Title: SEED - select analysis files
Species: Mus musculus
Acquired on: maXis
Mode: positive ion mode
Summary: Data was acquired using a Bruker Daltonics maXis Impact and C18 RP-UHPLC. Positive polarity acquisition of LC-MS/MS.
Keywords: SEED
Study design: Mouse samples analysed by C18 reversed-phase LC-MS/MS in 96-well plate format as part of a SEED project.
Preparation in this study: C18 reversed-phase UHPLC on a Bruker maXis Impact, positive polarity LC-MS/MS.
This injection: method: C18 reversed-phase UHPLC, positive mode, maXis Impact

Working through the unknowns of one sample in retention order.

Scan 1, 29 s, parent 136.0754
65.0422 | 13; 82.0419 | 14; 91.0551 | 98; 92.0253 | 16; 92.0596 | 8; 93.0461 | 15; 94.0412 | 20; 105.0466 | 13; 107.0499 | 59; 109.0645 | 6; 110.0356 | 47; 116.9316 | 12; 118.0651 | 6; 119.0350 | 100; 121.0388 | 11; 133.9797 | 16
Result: The ion is C8H10NO+. May be an in-source fragment.

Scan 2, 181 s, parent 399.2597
70.0681 | 10; 72.0820 | 5; 84.0818 | 6 <C5H10N+>; 86.0979 | 25; 102.0592 | 4; 110.0719 | 14 <C5H8N3+>; 126.0558 | 4; 129.1030 | 6 <C6H13N2O+>; 130.0840 | 4; 136.0747 | 19 <C6H8N4+•>; 141.0730 | 4; 147.1104 | 4; 156.0766 | 6 <C6H10N3O2+>; 167.0669 | 5 <C4H11N2O5+>; 185.1642 | 13 <C10H21N2O+>; 187.1077 | 100 <C8H15N2O3+>; 188.1100 | 8; 201.1251 | 4; 223.1086 | 7 <C11H15N2O3+>; 227.1045 | 4; 229.1519 | 11; 354.2016 | 7 <C17H28N3O5+ (C2H7N lost)>
Result: C19H35N4O5+; most likely C19H34N4O5 as [M+H]+. No structure assigned. Class: Polypeptides. Confidence 0.90.
Candidates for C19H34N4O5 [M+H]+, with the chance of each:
  CC(C)CC(N)C(=O)NC(C(=O)N1CCCC1C(=O)NC(C)C(=O)O)C(C)C (in silico) (0.06)
  CCC(C)C(N)C(=O)NC(C(=O)N1CCCC1C(=O)NC(C)C(=O)O)C(C)C (in silico) (0.04)
  CCC(C)C(NC(=O)C(N)C(C)C)C(=O)N1CCCC1C(=O)NC(C)C(=O)O (in silico) (0.04)
  not listed (0.86)

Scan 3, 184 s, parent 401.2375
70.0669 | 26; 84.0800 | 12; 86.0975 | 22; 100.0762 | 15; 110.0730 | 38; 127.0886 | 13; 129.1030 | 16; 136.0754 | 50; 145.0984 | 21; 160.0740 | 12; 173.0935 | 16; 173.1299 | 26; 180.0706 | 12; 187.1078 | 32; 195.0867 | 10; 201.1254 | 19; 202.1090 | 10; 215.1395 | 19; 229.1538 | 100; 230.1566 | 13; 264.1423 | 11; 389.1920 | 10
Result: Fragments with one fitting formula: 100.0762 C5H10NO+. No formula scored well. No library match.

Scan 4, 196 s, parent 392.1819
70.0671 | 45; 72.0812 | 18 <C4H10N+>; 86.0978 | 66; 102.0560 | 19 <C4H8NO2+>; 110.0722 | 47 <C5H8N3+>; 120.0811 | 100 <C8H10N+>; 121.0883 | 17 <C8H11N+•>; 136.0768 | 22 <C8H10NO+>; 150.0615 | 19; 166.0604 | 19 <C7H8N3O2+>; 166.0858 | 26 <C9H12NO2+>; 167.0827 | 19 <C8H11N2O2+>; 170.0594 | 20 <C11H8NO+>; 173.1270 | 25; 181.0985 | 53; 182.0786 | 18; 209.0881 | 19; 215.1384 | 20 <C10H19N2O3+>; 216.0899 | 33 <C12H12N2O2+•>; 217.0941 | 18; 237.1207 | 20; 279.1324 | 45
Result: Best ion formula, uncertain: C19H26N3O6+. This ion alone may not settle the call. Confidence 0.50.

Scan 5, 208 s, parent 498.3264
70.0669 | 5; 72.0842 | 8; 86.0970 | 11 <C5H12N+>; 110.0714 | 15 <C5H8N3+>; 120.0815 | 16 <C8H10N+>; 136.0756 | 8 <C8H10NO+>; 141.1015 | 7 <C7H13N2O+>; 156.0761 | 6 <C6H10N3O2+>; 181.0975 | 5 <C9H13N2O2+>; 185.1650 | 43 <C10H21N2O+>; 186.1233 | 13 <C8H16N3O2+>; 186.1658 | 6; 187.1079 | 100 <C8H15N2O3+>; 188.1096 | 14; 201.1261 | 7; 213.1606 | 47 <C11H21N2O2+>; 214.1617 | 7; 235.1156 | 6; 244.1640 | 8; 286.1762 | 8 <C13H24N3O4+>; 495.2974 | 19; 496.3055 | 7
Result: C24H44N5O6+; most likely C24H43N5O6 as [M+H]+. No structure assigned. Class: Polypeptides. Confidence 0.88.

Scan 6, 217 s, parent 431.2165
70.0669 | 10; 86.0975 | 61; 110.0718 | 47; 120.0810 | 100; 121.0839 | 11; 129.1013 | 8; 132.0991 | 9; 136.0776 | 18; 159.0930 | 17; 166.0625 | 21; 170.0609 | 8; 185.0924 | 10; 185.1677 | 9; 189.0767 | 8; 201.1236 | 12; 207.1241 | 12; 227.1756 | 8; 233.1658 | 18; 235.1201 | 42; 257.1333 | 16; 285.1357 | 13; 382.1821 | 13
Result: Fragments with one fitting formula: 120.0810 C8H10N+, 110.0718 C5H8N3+. Commonly read as 120.0810 (phenylalanine immonium), 110.0718 (histidine immonium), though other structures fit. No formula scored well. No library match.

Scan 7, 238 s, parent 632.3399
86.0976 | 22; 120.0802 | 14 <C8H10N+>; 133.0605 | 6 <C4H9N2O3+>; 136.0752 | 8 <C8H10NO+>; 159.0920 | 12 <C10H11N2+>; 187.0857 | 16 <C9H9N5+•>; 187.1113 | 7 <C13H15O+>; 199.1797 | 8; 201.1239 | 11 <C9H17N2O3+>; 215.1379 | 8; 227.1768 | 14; 229.1193 | 10; 246.1229 | 66 <C11H14N6O+•>; 247.1271 | 10; 270.1438 | 9; 274.1190 | 100 <C14H16N3O3+>; 275.1205 | 24; 281.1137 | 8 <C13H17N2O5+>; 299.1235 | 11 <C13H19N2O6+>; 387.2008 | 33 <C19H31O8+>; 388.2063 | 11; 418.1894 | 8
Result: Tentatively CCC(C)C(NC(=O)C(CC(C)C)NC(=O)C(Cc1c[nH]c2ccccc12)NC(=O)C(N)CO)C(=O)NC(CC(N)=O)C(=O)O or a related isomer (C30H45N7O8, [M+H]+). Confidence 0.52.
Candidates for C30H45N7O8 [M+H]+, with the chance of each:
  CCC(C)C(NC(=O)C(CC(C)C)NC(=O)C(Cc1c[nH]c2ccccc12)NC(=O)C(N)CO)C(=O)NC(CC(N)=O)C(=O)O (0.13)
  CC(C)CC(NC(=O)C(CC(C)C)NC(=O)C(Cc1c[nH]c2ccccc12)NC(=O)C(N)CO)C(=O)NC(CC(N)=O)C(=O)O (in silico) (0.04)
  not listed (0.83)

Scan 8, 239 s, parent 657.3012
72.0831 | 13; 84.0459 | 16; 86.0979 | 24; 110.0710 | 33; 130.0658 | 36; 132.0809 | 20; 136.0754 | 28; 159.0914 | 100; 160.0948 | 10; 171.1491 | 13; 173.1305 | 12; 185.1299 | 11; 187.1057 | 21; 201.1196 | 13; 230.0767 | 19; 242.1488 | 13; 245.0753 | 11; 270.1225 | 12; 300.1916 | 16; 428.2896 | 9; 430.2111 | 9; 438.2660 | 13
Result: Fragments with one fitting formula: 171.1491 C9H19N2O+, 159.0914 C10H11N2+, 132.0809 C9H10N+, 130.0658 C9H8N+, 110.0710 C5H8N3+. Commonly read as 159.0914 (tryptophan immonium), 130.0658 (indole methylene), 110.0710 (histidine immonium), though other structures fit. No formula scored well. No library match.

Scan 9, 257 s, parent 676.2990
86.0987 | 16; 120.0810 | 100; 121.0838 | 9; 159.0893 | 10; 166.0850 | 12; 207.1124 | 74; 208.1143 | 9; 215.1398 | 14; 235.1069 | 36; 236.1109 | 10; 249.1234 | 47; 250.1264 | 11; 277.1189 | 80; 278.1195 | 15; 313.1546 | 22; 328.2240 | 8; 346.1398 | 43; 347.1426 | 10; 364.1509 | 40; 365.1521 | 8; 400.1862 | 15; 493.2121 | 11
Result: Fragments with one fitting formula: 120.0810 C8H10N+. Commonly read as 120.0810 (phenylalanine immonium), though other structures fit. No formula scored well. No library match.

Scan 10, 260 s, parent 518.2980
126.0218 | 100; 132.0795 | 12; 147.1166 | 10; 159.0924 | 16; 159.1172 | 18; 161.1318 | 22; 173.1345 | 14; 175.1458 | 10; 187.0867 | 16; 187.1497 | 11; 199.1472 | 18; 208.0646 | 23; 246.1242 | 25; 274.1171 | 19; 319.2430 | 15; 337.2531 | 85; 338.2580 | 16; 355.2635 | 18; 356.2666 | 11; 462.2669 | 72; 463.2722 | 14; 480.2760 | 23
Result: Fragments with one fitting formula: 159.1172 C12H15+, 159.0924 C10H11N2+, 147.1166 C11H15+. Commonly read as 159.0924 (tryptophan immonium), though other structures fit. No formula scored well. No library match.

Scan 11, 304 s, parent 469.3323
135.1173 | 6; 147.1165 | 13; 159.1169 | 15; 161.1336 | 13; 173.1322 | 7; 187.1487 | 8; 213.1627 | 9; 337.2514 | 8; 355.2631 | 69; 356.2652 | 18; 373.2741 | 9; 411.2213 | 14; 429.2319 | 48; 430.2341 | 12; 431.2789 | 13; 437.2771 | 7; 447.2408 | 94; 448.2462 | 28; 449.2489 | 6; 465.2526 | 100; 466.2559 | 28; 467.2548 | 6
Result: Fragments with one fitting formula: 173.1322 C13H17+, 159.1169 C12H15+, 147.1165 C11H15+, 135.1173 C10H15+. No formula scored well. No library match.

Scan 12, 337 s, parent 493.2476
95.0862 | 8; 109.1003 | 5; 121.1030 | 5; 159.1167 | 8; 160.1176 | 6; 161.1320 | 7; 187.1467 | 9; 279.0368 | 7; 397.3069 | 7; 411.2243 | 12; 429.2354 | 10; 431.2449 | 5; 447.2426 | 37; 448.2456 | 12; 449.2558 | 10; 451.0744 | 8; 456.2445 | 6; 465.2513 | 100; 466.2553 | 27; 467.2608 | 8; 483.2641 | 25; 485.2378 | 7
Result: Precursor loses CH2O2 to 447.2426. Fragments with one fitting formula: 159.1167 C12H15+, 95.0862 C7H11+. No formula scored well. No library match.

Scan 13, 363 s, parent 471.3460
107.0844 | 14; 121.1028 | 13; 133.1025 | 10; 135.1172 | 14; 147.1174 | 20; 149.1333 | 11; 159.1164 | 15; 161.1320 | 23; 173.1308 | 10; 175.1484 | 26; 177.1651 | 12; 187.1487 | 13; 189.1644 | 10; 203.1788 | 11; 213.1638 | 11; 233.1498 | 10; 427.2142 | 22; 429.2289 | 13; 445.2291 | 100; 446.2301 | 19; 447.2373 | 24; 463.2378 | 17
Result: The ion is C30H47O4+. Some main peaks are unassigned, so the spectrum may be mixed.

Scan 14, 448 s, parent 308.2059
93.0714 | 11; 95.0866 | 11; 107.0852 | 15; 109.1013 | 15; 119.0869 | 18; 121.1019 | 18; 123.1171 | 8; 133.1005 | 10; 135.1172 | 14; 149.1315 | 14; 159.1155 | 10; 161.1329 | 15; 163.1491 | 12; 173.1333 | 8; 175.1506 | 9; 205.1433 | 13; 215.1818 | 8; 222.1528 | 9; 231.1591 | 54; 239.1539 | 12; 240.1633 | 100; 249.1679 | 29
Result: Fragments with one fitting formula: 173.1333 C13H17+, 161.1329 C12H17+, 135.1172 C10H15+, 123.1171 C9H15+, 121.1019 C9H13+, 109.1013 C8H13+, 107.0852 C8H11+. No formula scored well. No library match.

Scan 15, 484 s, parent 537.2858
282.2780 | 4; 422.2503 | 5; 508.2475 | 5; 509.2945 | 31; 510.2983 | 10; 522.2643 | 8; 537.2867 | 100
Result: Best ion formula, uncertain: C33H37N4O3+.
